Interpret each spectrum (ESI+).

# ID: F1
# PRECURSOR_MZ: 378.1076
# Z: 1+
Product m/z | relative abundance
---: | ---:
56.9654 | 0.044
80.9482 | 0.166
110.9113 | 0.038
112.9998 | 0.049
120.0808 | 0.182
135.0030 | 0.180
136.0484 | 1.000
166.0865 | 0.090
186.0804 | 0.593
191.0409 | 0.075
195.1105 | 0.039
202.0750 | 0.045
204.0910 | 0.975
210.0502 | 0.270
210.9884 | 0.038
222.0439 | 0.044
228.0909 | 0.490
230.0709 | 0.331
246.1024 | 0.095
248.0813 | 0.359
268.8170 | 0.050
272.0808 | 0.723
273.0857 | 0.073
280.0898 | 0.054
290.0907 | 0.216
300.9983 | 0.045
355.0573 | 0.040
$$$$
Small ions: 120.0808 C8H10N+. Often a marker: 120.0808 (phenylalanine immonium); isomers are possible. No confident formula. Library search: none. It comes off at 27 s.

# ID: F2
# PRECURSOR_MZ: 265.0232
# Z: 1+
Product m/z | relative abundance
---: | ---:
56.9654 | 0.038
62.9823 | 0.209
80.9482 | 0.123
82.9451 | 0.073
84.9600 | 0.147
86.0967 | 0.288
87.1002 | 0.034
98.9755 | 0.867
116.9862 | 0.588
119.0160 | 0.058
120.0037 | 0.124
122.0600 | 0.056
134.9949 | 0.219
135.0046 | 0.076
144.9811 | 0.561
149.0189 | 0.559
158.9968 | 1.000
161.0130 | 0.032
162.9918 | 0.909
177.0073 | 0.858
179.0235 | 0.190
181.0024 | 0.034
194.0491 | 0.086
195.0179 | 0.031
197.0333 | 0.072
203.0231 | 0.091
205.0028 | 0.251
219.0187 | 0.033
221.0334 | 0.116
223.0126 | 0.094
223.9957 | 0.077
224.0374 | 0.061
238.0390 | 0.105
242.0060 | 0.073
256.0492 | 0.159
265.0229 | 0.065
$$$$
Probably not a sample metabolite as such: calcium adduct ion, CaC7H13O8+. It comes off at 22 s.

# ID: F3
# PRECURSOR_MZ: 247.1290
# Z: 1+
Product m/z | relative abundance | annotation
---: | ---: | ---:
55.0548 | 0.026 | 
72.0812 | 1.000 | C4H10N+ valine immonium
84.0446 | 0.405 | C4H6NO+ (C6H13NO4 lost)
84.0810 | 0.026 | 
118.0864 | 0.833 | C5H12NO2+ (piece *NC(C(=O)O)C(C)C)
130.0501 | 0.185 | C5H8NO3+ (piece *C(=O)CCC(N)C(=O)O)
156.1022 | 0.056 | C8H14NO2+ (C2H5NO3 lost)
184.0971 | 0.304 | C9H14NO3+ (CH5NO2 lost)
230.1027 | 0.187 | C10H16NO5+ (NH3 lost)
247.1294 | 0.189 | C10H19N2O5+ (precursor)
$$$$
[M+H]+ of C10H18N2O5, probably gamma-glutamylvaline, CC(C)C(NC(=O)CCC(N)C(=O)O)C(=O)O. Class: Carboxylic acids and derivatives. It comes off at 27 s.
Possible structures for C10H18N2O5 [M+H]+ (probability): gamma-glutamylvaline, CC(C)C(NC(=O)CCC(N)C(=O)O)C(=O)O, p=71% | 2-amino-5-[[(1S)-1-carboxybutyl]amino]-5-oxopentanoic acid, CCCC(NC(=O)CCC(N)C(=O)O)C(=O)O, p=4% | something else, p=25%

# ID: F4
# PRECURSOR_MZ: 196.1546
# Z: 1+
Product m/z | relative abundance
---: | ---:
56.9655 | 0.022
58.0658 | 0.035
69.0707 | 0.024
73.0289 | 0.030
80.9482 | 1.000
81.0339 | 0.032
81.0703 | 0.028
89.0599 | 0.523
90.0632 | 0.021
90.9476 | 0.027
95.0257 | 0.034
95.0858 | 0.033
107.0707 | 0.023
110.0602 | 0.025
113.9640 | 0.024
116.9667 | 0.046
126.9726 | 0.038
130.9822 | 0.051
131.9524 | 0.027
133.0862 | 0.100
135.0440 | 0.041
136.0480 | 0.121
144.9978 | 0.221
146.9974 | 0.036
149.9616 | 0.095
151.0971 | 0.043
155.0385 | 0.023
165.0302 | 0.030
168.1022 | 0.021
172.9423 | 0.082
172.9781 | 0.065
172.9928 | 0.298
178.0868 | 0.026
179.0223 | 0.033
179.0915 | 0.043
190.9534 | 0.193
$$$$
Ion formula C8H22NO4+; adduct and structure open. Much of the strong signal is not assigned to this ion. It comes off at 25 s.

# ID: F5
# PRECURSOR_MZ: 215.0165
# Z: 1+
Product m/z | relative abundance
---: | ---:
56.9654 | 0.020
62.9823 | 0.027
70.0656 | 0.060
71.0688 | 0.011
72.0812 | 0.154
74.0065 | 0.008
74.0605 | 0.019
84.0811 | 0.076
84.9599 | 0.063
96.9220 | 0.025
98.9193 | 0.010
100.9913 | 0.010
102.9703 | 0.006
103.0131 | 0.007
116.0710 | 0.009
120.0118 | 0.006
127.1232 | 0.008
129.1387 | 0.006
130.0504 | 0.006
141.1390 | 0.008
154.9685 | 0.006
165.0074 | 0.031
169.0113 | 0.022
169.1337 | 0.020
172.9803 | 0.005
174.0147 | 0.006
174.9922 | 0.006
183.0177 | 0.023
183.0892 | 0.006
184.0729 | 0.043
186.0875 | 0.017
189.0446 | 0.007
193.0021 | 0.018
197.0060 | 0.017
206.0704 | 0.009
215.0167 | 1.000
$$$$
Neutral losses: H2O to 197.0060, CH2O2 to 169.0113. No confident formula. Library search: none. It comes off at 21 s.

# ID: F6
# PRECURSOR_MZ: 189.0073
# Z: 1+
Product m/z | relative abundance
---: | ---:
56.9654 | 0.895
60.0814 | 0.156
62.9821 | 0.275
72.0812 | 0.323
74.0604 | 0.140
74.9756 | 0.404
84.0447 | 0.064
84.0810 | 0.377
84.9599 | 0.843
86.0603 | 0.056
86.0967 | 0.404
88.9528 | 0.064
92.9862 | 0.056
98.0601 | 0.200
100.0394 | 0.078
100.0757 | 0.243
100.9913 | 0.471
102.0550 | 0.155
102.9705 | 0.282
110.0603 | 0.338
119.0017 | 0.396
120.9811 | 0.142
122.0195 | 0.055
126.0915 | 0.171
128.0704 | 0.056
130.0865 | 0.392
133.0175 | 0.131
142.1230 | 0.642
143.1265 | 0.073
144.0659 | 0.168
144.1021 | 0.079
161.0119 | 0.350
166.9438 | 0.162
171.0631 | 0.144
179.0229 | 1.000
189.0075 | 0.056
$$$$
Probably not a sample metabolite as such: calcium adduct ion, CaC5H9O5+. It comes off at 25 s.

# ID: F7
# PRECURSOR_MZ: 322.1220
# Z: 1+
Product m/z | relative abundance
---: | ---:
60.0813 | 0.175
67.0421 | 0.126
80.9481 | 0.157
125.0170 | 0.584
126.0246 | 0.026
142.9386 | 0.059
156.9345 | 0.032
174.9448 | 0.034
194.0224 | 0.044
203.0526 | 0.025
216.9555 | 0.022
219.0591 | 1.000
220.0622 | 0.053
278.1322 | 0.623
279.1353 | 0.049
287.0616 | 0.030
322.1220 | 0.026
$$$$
Neutral losses: CO2 to 278.1322. Ranked ion formulas (unconfirmed): C15H20N3O3S+, score 0.80. Top candidate: [M+H]+ of C15H19N3O3S. Assuming C15H20N3O3S+: assigned ions: 278.1322 C14H20N3OS+, 219.0591 C11H11N2OS+, 125.0170 C5H5N2S+, 60.0813 C3H10N+. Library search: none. It comes off at 27 s.

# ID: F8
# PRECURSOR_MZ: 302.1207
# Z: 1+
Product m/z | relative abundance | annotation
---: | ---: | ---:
80.9482 | 0.039 | 
135.0031 | 0.053 | 
143.0318 | 0.554 | C4H8NaO4+ (C7H13NO3 lost)
149.0189 | 0.043 | 
176.0661 | 0.457 | 
182.0791 | 1.000 | C7H13NNaO3+ (C4H8O4 lost)
183.0827 | 0.031 | 
258.1316 | 0.036 | 
302.1210 | 0.232 | C11H21NNaO7+ (precursor)
$$$$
[M+Na]+ of C11H21NO7, probably CC(C)C(NC(C=O)C(O)C(O)C(O)CO)C(=O)O. This scan alone may not settle the call. It comes off at 21 s.
Possible structures for C11H21NO7 [M+Na]+ (probability): CC(C)C(NC(C=O)C(O)C(O)C(O)CO)C(=O)O, p=75% | something else, p=25%

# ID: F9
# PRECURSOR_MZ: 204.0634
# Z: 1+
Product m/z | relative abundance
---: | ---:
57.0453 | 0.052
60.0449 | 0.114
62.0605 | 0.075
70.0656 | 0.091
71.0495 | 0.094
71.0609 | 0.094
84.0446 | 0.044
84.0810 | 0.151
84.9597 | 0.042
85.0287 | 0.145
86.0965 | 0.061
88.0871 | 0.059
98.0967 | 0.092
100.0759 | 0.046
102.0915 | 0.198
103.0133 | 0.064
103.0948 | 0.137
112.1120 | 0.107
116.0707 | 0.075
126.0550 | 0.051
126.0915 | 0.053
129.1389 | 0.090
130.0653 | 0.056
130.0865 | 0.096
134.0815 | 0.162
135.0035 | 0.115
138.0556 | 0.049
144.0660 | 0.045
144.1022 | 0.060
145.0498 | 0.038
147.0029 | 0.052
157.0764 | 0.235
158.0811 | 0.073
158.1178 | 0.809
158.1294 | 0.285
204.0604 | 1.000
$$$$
Ion formula C9H11NNaO3+; adduct and structure open. Another ion of the same compound would help confirm this. It comes off at 22 s.

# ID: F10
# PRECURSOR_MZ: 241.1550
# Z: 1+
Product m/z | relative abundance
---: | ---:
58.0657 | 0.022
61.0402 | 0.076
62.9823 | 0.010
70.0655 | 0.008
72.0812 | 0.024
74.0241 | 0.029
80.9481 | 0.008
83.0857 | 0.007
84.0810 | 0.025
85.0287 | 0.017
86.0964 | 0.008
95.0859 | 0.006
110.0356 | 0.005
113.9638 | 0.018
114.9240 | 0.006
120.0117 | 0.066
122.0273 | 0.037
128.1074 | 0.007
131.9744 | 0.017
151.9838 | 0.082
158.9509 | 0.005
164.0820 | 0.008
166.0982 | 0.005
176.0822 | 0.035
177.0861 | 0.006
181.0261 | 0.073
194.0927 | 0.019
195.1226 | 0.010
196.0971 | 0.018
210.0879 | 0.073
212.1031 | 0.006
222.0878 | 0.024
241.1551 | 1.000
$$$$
Tentative composition C12H21N2O3+. This scan alone may not settle the call. It comes off at 25 s.

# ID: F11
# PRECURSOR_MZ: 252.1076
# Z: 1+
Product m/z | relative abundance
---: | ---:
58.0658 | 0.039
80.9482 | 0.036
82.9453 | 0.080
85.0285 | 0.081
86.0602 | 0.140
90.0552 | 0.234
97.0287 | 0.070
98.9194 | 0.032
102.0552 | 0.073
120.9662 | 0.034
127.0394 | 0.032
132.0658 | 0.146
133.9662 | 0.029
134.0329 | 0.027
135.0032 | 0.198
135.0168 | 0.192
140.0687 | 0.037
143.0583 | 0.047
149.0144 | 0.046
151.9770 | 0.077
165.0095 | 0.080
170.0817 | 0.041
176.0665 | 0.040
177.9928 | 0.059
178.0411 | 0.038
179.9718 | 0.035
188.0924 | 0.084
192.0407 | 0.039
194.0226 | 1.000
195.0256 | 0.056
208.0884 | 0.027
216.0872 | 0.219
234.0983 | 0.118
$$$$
Ion C9H18NO7+, likely [M+H]+ of C9H17NO7; structure open. Much of the strong signal is not assigned to this ion. It comes off at 21 s.

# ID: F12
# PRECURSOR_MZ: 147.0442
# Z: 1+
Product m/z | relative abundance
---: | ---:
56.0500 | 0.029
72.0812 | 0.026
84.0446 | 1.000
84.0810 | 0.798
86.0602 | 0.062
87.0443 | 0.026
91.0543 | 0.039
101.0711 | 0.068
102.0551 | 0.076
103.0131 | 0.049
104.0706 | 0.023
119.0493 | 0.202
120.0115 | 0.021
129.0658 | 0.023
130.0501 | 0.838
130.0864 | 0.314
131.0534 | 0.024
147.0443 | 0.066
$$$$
Neutral losses: CO to 119.0493. Small ions: 86.0602 C4H8NO+, 84.0810 C5H10N+, 84.0446 C4H6NO+. Often a marker: 84.0810 (lysine or pipecolate immonium), 84.0446 (glutamate or glutamine fragment); isomers are possible. No confident formula. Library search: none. It comes off at 22 s.

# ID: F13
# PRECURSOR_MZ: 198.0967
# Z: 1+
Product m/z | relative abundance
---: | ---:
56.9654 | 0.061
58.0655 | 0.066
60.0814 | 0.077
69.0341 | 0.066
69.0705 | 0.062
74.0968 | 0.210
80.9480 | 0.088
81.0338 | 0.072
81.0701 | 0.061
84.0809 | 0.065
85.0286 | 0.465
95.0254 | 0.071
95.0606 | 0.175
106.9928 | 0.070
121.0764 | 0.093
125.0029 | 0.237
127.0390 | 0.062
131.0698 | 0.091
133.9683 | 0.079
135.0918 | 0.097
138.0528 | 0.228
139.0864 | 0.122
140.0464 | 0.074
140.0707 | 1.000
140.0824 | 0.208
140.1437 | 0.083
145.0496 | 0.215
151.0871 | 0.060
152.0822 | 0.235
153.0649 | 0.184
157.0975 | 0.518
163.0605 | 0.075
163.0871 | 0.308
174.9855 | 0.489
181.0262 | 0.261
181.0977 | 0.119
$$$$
Small ions: 84.0809 C5H10N+, 81.0701 C6H9+, 81.0338 C5H5O+, 74.0968 C4H12N+, 69.0705 C5H9+, 69.0341 C4H5O+, 60.0814 C3H10N+, 58.0655 C3H8N+. No confident formula. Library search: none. It comes off at 28 s.

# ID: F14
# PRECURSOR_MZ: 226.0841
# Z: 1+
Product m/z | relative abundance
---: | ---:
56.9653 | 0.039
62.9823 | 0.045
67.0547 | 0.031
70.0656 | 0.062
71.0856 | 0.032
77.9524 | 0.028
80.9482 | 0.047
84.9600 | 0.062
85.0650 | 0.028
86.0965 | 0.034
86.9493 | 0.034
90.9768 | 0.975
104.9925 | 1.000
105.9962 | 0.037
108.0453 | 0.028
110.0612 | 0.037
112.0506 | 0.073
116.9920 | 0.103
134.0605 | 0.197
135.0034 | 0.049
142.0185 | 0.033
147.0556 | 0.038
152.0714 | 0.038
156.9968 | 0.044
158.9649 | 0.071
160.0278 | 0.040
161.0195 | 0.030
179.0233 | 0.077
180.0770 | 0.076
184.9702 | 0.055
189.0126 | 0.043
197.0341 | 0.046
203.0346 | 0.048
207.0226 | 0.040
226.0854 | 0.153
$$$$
Small ions: 112.0506 C4H6N3O+, 70.0656 C4H8N+. No confident formula. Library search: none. It comes off at 25 s.

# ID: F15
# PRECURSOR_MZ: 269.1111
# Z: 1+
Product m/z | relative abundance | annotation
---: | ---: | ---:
57.0704 | 0.031 | 
69.0703 | 0.023 | 
71.0858 | 0.025 | 
80.9482 | 0.191 | 
81.0706 | 0.031 | 
82.9452 | 0.026 | 
83.0859 | 0.046 | C6H11+ (C4H7N2NaO5 lost)
84.9600 | 0.040 | 
85.1014 | 0.021 | 
90.9766 | 0.027 | 
95.0858 | 0.043 | C7H11+ (C3H7N2NaO5 lost)
97.1014 | 0.030 | 
102.9682 | 0.022 | 
110.0707 | 0.025 | 
120.9787 | 0.025 | 
130.0858 | 0.024 | 
140.0684 | 0.270 | C5H11NNaO2+ (C5H7NO3 lost)
148.9735 | 0.035 | 
152.0321 | 0.471 | C5H7NNaO3+ (C5H11NO2 lost)
160.0283 | 0.023 | 
161.0195 | 0.029 | 
162.9899 | 0.038 | 
170.0430 | 0.057 | C5H9NNaO4+ (C5H9NO lost)
210.0505 | 1.000 | 
211.0546 | 0.211 | 
224.0906 | 0.045 | C9H15NNaO4+ (CH3NO lost)
240.0546 | 0.040 | 
251.1011 | 0.105 | C10H16N2NaO4+ (H2O lost)
251.2015 | 0.036 | 
269.1117 | 0.441 | C10H18N2NaO5+ (precursor)
$$$$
Ion C10H18N2NaO5+, likely [M+Na]+ of C10H18N2O5; structure open. It comes off at 27 s.
Possible structures for C10H18N2O5 [M+Na]+ (probability): gamma-glutamylvaline, CC(C)C(NC(=O)CCC(N)C(=O)O)C(=O)O, p=10% | 2-amino-5-[[(1S)-1-carboxybutyl]amino]-5-oxopentanoic acid, CCCC(NC(=O)CCC(N)C(=O)O)C(=O)O, p=4% | something else, p=86%

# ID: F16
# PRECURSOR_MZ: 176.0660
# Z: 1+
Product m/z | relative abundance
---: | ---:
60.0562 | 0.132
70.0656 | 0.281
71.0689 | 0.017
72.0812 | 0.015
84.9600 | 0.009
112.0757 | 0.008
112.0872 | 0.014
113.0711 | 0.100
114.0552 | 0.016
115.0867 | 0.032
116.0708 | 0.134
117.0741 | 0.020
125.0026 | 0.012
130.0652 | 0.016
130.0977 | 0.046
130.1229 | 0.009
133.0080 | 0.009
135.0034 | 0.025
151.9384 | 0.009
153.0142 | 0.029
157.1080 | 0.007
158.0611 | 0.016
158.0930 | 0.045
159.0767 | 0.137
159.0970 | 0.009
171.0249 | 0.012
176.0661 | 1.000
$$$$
Small ions: 113.0711 C5H9N2O+. No confident formula. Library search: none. It comes off at 23 s.
